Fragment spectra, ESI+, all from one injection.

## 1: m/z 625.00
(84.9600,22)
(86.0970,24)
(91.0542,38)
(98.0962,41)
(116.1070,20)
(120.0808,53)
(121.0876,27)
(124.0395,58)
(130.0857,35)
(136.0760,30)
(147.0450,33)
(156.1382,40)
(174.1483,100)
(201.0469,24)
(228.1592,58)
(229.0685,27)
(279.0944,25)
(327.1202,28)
Reads as inorganic or metal-containing ion. A better scan would help confirm this. RT 154 s.

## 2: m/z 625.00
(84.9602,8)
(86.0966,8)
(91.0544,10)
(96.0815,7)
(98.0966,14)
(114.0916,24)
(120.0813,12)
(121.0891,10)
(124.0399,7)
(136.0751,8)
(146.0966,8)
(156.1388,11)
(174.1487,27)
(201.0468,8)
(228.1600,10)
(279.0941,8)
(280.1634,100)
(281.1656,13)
Reads as inorganic or metal-containing ion. A better scan would help confirm this. RT 151 s.

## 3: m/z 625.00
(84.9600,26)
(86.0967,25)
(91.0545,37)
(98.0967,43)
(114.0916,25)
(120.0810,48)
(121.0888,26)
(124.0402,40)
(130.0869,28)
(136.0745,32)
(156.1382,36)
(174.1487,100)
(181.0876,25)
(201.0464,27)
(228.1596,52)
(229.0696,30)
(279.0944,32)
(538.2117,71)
Reads as inorganic or metal-containing ion. A better scan would help confirm this. RT 153 s.

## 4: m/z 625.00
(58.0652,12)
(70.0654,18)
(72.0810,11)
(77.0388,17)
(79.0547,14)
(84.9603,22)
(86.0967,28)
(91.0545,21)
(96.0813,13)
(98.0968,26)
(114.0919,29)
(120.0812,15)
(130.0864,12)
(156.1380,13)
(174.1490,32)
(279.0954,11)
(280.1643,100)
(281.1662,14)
Reads as inorganic or metal-containing ion. A better scan would help confirm this. RT 150 s.

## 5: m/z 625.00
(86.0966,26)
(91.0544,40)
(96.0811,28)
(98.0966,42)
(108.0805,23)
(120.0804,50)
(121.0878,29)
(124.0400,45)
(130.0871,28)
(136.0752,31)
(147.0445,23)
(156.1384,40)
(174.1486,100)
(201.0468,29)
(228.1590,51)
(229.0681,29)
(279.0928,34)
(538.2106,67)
Reads as inorganic or metal-containing ion. A better scan would help confirm this. RT 153 s.

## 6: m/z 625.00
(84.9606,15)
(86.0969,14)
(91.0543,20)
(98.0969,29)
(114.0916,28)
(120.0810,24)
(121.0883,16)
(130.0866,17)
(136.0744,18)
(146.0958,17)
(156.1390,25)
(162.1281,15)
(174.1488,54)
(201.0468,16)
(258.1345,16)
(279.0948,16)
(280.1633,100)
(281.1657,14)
Reads as inorganic or metal-containing ion. A better scan would help confirm this. RT 150 s.

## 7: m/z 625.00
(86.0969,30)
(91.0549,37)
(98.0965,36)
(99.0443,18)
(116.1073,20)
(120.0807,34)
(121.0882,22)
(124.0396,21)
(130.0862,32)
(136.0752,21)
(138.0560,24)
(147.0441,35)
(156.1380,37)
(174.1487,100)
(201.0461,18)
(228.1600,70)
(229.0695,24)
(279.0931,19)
Reads as inorganic or metal-containing ion. A better scan would help confirm this. RT 155 s.

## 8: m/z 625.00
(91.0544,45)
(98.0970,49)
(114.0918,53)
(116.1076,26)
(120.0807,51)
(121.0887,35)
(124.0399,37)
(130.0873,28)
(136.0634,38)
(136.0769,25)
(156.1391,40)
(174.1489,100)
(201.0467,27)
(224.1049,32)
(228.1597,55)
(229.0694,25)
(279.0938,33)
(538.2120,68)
Reads as inorganic or metal-containing ion. A better scan would help confirm this. RT 152 s.

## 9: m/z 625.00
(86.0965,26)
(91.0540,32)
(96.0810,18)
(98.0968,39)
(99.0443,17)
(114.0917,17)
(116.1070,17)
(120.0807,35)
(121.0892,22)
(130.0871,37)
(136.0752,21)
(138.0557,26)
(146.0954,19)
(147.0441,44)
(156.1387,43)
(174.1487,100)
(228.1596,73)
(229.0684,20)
Reads as inorganic or metal-containing ion. A better scan would help confirm this. RT 155 s.

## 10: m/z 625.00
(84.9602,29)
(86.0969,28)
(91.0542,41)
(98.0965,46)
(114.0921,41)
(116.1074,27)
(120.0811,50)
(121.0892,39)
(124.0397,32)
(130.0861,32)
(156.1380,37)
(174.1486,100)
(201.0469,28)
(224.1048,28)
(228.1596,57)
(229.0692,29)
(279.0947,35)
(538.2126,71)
Reads as inorganic or metal-containing ion. A better scan would help confirm this. RT 152 s.

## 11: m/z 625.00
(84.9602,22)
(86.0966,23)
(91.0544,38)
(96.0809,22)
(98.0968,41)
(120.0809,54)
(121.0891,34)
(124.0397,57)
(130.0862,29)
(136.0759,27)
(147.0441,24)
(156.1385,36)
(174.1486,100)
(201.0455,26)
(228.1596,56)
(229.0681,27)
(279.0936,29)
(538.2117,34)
Reads as inorganic or metal-containing ion. A better scan would help confirm this. RT 154 s.

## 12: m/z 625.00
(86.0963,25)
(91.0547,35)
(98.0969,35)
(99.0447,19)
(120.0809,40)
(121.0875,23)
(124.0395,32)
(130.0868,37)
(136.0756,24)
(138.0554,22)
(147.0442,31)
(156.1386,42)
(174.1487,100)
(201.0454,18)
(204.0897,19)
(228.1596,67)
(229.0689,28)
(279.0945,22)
Reads as inorganic or metal-containing ion. A better scan would help confirm this. RT 155 s.

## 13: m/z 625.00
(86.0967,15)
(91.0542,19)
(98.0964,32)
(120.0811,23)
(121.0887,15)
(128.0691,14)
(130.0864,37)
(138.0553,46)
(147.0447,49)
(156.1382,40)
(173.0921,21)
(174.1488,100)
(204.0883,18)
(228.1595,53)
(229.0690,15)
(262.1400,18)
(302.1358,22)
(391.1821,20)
Reads as inorganic or metal-containing ion. A better scan would help confirm this. RT 156 s.

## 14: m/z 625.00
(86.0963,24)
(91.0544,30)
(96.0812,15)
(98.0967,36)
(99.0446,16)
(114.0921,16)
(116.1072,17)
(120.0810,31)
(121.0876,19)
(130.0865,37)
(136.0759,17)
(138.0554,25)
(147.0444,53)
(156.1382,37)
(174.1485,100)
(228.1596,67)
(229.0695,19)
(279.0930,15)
Reads as inorganic or metal-containing ion. A better scan would help confirm this. RT 155 s.

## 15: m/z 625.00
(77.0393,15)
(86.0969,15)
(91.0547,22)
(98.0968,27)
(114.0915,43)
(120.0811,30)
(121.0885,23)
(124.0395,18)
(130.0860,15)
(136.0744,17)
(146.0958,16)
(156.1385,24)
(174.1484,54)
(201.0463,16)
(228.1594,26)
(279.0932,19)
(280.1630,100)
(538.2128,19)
Reads as inorganic or metal-containing ion. A better scan would help confirm this. RT 151 s.

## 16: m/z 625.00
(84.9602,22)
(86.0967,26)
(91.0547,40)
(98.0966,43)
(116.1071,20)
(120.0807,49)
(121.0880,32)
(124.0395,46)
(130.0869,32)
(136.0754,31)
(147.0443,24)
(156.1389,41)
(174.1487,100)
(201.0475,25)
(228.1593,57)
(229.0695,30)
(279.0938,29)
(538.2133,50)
Reads as inorganic or metal-containing ion. A better scan would help confirm this. RT 153 s.

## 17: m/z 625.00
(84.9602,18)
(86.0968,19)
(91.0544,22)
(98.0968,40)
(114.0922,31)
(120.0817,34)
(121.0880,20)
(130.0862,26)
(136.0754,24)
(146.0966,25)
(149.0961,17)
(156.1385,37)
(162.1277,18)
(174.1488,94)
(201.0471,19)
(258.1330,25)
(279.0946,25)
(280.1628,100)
Reads as inorganic or metal-containing ion. A better scan would help confirm this. RT 150 s.

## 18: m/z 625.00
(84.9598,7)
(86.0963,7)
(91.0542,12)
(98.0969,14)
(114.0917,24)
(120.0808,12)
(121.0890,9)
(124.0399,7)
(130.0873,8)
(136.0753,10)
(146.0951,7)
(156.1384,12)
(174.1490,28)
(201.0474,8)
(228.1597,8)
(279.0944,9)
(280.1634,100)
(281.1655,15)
Reads as inorganic or metal-containing ion. A better scan would help confirm this. RT 151 s.

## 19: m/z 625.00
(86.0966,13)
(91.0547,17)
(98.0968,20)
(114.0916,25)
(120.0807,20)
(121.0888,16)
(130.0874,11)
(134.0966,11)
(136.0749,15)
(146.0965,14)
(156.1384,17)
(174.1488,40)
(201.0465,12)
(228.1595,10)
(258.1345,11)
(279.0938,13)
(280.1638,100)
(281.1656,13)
Reads as inorganic or metal-containing ion. A better scan would help confirm this. RT 150 s.

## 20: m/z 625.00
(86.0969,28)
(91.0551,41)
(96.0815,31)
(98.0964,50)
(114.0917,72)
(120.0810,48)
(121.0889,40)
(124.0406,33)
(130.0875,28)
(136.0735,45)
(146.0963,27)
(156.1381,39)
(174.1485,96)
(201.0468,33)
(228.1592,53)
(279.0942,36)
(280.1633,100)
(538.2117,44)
Reads as inorganic or metal-containing ion. A better scan would help confirm this. RT 152 s.

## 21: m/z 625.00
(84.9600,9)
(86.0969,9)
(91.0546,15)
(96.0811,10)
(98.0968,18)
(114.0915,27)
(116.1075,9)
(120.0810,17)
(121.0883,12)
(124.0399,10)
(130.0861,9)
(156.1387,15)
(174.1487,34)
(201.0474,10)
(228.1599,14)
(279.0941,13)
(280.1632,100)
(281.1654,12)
Reads as inorganic or metal-containing ion. A better scan would help confirm this. RT 151 s.

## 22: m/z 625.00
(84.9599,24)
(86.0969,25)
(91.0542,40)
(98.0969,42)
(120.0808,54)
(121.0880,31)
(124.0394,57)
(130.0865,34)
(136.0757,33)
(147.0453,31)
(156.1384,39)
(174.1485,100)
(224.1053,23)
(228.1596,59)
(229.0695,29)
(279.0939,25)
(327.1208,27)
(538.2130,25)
Reads as inorganic or metal-containing ion. A better scan would help confirm this. RT 154 s.

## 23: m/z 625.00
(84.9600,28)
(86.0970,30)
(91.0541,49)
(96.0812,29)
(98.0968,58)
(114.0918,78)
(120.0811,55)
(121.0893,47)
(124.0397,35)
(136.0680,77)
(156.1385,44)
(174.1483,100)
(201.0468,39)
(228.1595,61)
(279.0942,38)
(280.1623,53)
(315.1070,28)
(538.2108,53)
Reads as inorganic or metal-containing ion. A better scan would help confirm this. RT 152 s.

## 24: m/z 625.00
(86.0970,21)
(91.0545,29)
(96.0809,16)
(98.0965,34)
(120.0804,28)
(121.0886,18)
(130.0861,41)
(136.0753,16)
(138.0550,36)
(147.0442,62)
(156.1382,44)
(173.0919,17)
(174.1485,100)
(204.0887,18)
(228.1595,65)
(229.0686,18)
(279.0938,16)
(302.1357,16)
Reads as inorganic or metal-containing ion. A better scan would help confirm this. RT 156 s.

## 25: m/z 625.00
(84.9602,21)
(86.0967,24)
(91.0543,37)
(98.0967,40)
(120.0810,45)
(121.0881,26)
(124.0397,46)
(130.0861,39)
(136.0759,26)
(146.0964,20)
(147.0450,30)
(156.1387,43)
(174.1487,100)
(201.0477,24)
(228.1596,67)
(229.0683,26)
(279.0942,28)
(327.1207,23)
Reads as inorganic or metal-containing ion. A better scan would help confirm this. RT 154 s.

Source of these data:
Source given for the study: cover crops
This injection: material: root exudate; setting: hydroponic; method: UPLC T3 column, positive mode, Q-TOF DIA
Data set: CoverCrop RootExudates LCMS/MS DIA
